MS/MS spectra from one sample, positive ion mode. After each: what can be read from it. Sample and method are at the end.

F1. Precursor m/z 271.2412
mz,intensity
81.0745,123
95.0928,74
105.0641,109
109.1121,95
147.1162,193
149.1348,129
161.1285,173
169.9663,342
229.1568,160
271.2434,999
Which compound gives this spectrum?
Best ion formula, uncertain: C20H31+. Retention time: 11.0 min.

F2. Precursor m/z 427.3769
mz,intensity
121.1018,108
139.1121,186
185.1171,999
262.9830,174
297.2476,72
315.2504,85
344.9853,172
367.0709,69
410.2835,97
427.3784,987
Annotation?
Ion C26H51O4+, likely [M+H]+ of C26H50O4; structure open. Estimated probability 0.76. Retention time: 15.8 min.
Ranked candidates for C26H50O4 [M+H]+: 0.30 Dioctyl sebacate, CCCCCCCCOC(=O)CCCCCCCCC(=O)OCCCCCCCC | 0.16 bis (2ethylhexyl) sebacate, CCCCC(CC)COC(=O)CCCCCCCCC(=O)OCC(CC)CCCC | 0.54 other
Assigned peaks: m/z 121.1018 C9H13+ | m/z 139.1121 C9H15O+ | m/z 185.1171 C10H17O3+ | m/z 315.2504 C18H35O4+ | m/z 427.3784 C26H51O4+ (precursor)

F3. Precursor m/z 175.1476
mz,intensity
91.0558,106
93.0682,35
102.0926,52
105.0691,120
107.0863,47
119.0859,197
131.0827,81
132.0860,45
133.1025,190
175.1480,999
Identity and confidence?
Ion formula C13H19+; adduct and structure open. This scan alone may not settle the call. Retention time: 11.0 min.

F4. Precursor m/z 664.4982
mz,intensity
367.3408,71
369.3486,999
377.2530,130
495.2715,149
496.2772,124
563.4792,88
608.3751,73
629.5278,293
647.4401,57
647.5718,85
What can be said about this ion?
Best ion formula, uncertain: C39H70NO5S+. This scan alone may not settle the call. Estimated probability 0.75. Retention time: 10.7 min.
Assigned peaks: m/z 367.3408 C24H47S+ | m/z 369.3486 C27H45+ | m/z 377.2530 C23H37O2S+ | m/z 563.4792 C39H63O2+

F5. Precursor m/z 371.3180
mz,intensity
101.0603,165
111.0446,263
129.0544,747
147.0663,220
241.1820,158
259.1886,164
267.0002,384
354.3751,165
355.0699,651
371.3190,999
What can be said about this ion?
Small ions: 111.0446 C6H7O2+, 101.0603 C5H9O2+. Retention time: 14.4 min.

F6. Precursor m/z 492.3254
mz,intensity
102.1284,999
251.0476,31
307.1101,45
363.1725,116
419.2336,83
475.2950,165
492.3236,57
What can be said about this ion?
Ranked ion formulas (unconfirmed): C28H47NO4P+ 0.52; C27H46N3O3S+ 0.45. Under C28H47NO4P+: assigned ions: 475.2950 C28H44O4P+, 419.2336 C24H36O4P+, 363.1725 C20H28O4P+, 307.1101 C16H20O4P+. Retention time: 16.3 min.

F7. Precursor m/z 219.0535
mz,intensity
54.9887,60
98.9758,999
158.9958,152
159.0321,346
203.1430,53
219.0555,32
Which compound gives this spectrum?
Likely metal adduct ion. Estimated probability 0.60. Retention time: 18.0 min.

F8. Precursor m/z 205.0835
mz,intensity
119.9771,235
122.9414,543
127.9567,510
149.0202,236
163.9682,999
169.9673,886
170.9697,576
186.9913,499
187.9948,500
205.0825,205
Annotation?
Neutral losses: C4H8 to 149.0202. Retention time: 11.4 min.

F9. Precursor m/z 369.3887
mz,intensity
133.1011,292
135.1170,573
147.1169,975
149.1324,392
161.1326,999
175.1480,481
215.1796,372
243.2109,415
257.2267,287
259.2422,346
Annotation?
Small ions: 161.1326 C12H17+, 149.1324 C11H17+, 147.1169 C11H15+, 135.1170 C10H15+, 133.1011 C10H13+. Retention time: 10.8 min.

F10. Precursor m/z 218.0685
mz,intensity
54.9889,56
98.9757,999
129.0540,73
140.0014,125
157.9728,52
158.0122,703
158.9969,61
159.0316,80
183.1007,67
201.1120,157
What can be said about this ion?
Probably not a sample metabolite as such: calcium adduct ion, CaC5H17NO4Na+. Estimated probability 0.55. Retention time: 14.8 min.

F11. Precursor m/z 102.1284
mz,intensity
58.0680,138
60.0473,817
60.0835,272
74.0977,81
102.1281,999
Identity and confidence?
Best ion formula, uncertain: C6H16N+. Some main peaks are unassigned, so the spectrum may be mixed. Retention time: 11.3 min.

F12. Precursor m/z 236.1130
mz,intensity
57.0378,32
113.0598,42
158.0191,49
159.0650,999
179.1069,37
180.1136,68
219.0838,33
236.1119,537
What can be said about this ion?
[M+NH4]+ of C9H14O6; probably triacetin, CC(=O)OCC(COC(C)=O)OC(C)=O or a near isomer. Estimated probability 0.78. Retention time: 11.3 min.
Ranked candidates for C9H14O6 [M+NH4]+: 0.39 triacetin, CC(=O)OCC(COC(C)=O)OC(C)=O | 0.61 other
Assigned peaks: m/z 113.0598 C6H9O2+ | m/z 159.0650 C7H11O4+ | m/z 236.1119 C9H18NO6+ (precursor)

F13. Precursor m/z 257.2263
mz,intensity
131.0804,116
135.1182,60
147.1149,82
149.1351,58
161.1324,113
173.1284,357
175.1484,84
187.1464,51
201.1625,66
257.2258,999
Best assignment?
Best ion formula, uncertain: C19H29+. The call may need more than this one scan. Retention time: 10.7 min.

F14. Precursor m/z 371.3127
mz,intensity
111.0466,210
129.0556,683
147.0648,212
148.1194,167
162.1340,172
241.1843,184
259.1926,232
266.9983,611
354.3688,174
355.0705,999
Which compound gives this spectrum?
Best ion formula, uncertain: C22H43O4+. This scan alone may not settle the call. Retention time: 11.7 min.

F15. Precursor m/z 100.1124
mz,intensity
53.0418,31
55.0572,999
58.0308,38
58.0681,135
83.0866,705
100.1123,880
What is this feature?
Ion formula C6H14N+; adduct and structure open. Retention time: 17.9 min.

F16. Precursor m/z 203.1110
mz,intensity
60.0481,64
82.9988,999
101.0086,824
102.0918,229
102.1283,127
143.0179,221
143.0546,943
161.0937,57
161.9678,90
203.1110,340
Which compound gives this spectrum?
Unassigned. Retention time: 17.8 min.

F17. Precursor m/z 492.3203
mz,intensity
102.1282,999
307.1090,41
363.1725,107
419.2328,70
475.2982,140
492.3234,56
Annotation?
Ranked ion formulas (unconfirmed): C28H47NO4P+ 0.63. The first would be C28H46NO4P as [M+H]+. Under C28H47NO4P+: fragments: 475.2982 C28H44O4P+, 419.2328 C24H36O4P+, 363.1725 C20H28O4P+, 307.1090 C16H20O4P+, 102.1282 C6H16N+. Retention time: 16.1 min.

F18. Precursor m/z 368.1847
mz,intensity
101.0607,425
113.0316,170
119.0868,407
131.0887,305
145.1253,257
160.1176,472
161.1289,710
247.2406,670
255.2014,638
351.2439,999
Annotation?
Best ion formula, uncertain: C22H26NO4+. This scan alone may not settle the call. Retention time: 11.0 min.

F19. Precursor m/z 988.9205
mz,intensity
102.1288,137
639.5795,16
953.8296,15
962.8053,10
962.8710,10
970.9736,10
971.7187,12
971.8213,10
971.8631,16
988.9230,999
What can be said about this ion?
Ion formula C63H122NO6+; adduct and structure open. Class: Glycerolipids. This scan alone may not settle the call. Estimated probability 0.98. Retention time: 10.9 min.

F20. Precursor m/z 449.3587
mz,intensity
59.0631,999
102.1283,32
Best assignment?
Best ion formula, uncertain: C26H50NaO4+. Another ion of the same compound would help confirm this. Retention time: 13.9 min.

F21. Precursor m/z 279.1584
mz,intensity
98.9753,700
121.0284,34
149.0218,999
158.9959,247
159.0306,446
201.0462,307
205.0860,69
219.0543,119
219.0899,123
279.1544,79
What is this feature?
Probably not a sample metabolite as such: calcium adduct ion, CaC10H27N2O4+. Estimated probability 0.73. Retention time: 11.3 min.

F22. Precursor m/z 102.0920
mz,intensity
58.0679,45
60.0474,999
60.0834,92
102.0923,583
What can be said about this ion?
Best ion formula, uncertain: C5H12NO+. Some main peaks are unassigned, so the spectrum may be mixed. Retention time: 17.9 min.

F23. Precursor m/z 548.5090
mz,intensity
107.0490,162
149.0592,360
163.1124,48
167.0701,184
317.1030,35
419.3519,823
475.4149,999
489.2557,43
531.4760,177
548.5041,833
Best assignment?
[M+NH4]+ of C35H62O3; probably Irganox 1076, CCCCCCCCCCCCCCCCCCOC(=O)CCc1cc(C(C)(C)C)c(O)c(C(C)(C)C)c1 or a near isomer. Estimated probability 0.90. Retention time: 14.1 min.
Ranked candidates for C35H62O3 [M+NH4]+: 0.41 Irganox 1076, CCCCCCCCCCCCCCCCCCOC(=O)CCc1cc(C(C)(C)C)c(O)c(C(C)(C)C)c1 | 0.59 other
Assigned peaks: m/z 107.0490 C7H7O+ | m/z 149.0592 C9H9O2+ | m/z 163.1124 C11H15O+ | m/z 167.0701 C9H11O3+ | m/z 419.3519 C27H47O3+ | m/z 475.4149 C31H55O3+ | m/z 531.4760 C35H63O3+ | m/z 548.5041 C35H66NO3+ (precursor)

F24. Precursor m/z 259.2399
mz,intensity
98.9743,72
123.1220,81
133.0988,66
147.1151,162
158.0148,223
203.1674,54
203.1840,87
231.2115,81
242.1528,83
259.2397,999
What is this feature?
Ion formula C19H31+; adduct and structure open. This scan alone may not settle the call. Retention time: 11.0 min.

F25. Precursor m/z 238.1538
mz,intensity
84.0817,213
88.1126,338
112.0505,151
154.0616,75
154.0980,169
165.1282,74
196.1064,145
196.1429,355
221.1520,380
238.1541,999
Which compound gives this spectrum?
Ranked ion formulas (unconfirmed): C12H20N3O2+ 0.20. Neutral losses: C2H2O to 196.1429, C3H6 to 196.1064. Small ions: 88.1126 C5H14N+, 84.0817 C5H10N+. Retention time: 14.5 min.

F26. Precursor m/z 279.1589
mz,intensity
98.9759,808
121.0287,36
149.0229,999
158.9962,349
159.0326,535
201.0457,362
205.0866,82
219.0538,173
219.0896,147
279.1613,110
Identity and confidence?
Probably not a sample metabolite as such: calcium adduct ion, CaC10H27N2O4+. Estimated probability 0.73. Retention time: 11.7 min.

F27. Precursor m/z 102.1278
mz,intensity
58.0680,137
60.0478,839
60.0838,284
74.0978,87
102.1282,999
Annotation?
Best ion formula, uncertain: C6H16N+. Some main peaks are unassigned, so the spectrum may be mixed. Retention time: 11.7 min.

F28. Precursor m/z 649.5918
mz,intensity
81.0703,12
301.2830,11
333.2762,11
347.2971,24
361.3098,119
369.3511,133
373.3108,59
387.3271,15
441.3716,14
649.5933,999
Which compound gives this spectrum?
A weak lead: CE 18:2, C45H76O2, [M+H]+. Estimated probability 0.57. Retention time: 10.7 min.
Assigned peaks: m/z 81.0703 C6H9+ | m/z 333.2762 C22H37O2+ | m/z 361.3098 C24H41O2+ | m/z 369.3511 C27H45+ | m/z 373.3108 C25H41O2+ | m/z 387.3271 C26H43O2+ | m/z 441.3716 C30H49O2+ | m/z 649.5933 C45H77O2+ (precursor)

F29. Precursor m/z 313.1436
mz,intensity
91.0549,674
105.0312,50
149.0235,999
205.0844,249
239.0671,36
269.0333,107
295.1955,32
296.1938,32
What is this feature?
[M+H]+ of C19H20O4; probably Benzyl butyl phthalate, CCCCOC(=O)c1ccccc1C(=O)OCc1ccccc1 or a near isomer. Class: Benzene and substituted derivatives. Estimated probability 0.81. Retention time: 11.3 min.
Ranked candidates for C19H20O4 [M+H]+: 0.45 Benzyl butyl phthalate, CCCCOC(=O)c1ccccc1C(=O)OCc1ccccc1 | 0.55 other
Assigned peaks: m/z 91.0549 C7H7+ | m/z 149.0235 C8H5O3+ | m/z 205.0844 C12H13O3+

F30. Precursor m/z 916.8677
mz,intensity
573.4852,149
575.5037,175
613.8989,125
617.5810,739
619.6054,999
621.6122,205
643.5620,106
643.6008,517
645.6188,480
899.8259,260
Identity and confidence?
Best ion formula, uncertain: C59H114NO5+. Retention time: 11.3 min.
Assigned peaks: m/z 575.5037 C37H67O4+ | m/z 619.6054 C41H79O3+ | m/z 643.6008 C43H79O3+ | m/z 645.6188 C43H81O3+

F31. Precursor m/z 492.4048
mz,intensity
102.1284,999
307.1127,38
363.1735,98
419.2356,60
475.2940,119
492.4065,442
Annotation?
Ranked ion formulas (unconfirmed): C30H54NO4+ 0.54. The first would be C30H53NO4 as [M+H]+. Small ions: 102.1284 C6H16N+. Retention time: 11.7 min.

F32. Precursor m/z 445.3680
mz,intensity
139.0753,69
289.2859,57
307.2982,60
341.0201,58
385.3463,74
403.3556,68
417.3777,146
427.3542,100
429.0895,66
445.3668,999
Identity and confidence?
Best ion formula, uncertain: C29H49O3+. Retention time: 11.3 min.

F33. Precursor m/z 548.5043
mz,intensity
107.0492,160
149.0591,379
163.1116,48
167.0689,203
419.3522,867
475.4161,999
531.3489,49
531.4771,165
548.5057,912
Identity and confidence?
[M+NH4]+ of C35H62O3; probably Irganox 1076, CCCCCCCCCCCCCCCCCCOC(=O)CCc1cc(C(C)(C)C)c(O)c(C(C)(C)C)c1 or a near isomer. Estimated probability 0.87. Retention time: 12.2 min.
Ranked candidates for C35H62O3 [M+NH4]+: 0.39 Irganox 1076, CCCCCCCCCCCCCCCCCCOC(=O)CCc1cc(C(C)(C)C)c(O)c(C(C)(C)C)c1 | 0.03 octadecyl 3-(2,3-ditert-butyl-4-hydroxyphenyl)propanoate, CCCCCCCCCCCCCCCCCCOC(=O)CCc1ccc(O)c(C(C)(C)C)c1C(C)(C)C | 0.58 other
Assigned peaks: m/z 107.0492 C7H7O+ | m/z 149.0591 C9H9O2+ | m/z 163.1116 C11H15O+ | m/z 167.0689 C9H11O3+ | m/z 419.3522 C27H47O3+ | m/z 475.4161 C31H55O3+ | m/z 531.4771 C35H63O3+ | m/z 548.5057 C35H66NO3+ (precursor)

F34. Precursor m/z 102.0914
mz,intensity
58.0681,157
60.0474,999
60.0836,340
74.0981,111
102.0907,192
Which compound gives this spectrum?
Best ion formula, uncertain: C5H12NO+. Some main peaks are unassigned, so the spectrum may be mixed. Retention time: 11.5 min.

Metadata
Species named by the depositors: Homo sapiens
Study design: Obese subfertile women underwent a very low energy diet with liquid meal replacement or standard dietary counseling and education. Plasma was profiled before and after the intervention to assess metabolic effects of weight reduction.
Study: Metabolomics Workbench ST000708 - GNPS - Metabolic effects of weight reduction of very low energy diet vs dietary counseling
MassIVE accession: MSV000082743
